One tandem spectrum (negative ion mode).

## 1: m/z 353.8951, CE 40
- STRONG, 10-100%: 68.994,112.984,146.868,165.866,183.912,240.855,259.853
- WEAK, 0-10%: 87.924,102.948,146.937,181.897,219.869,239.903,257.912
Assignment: Likely inorganic or metal-containing ion. (p = 0.80) The spectrum may be mixed. Eluted at 1.8 min.

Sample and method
Species: Edwardsiella tarda
MS platform: Agilent 6470A
Preparation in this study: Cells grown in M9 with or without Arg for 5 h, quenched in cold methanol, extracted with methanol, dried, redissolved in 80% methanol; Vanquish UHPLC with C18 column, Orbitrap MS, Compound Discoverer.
Strain: ATCC 15947
Material: Bacterial cells
Treatment: exogenous L-arginine
Time: 5 h
Medium: M9 minimal medium
Project: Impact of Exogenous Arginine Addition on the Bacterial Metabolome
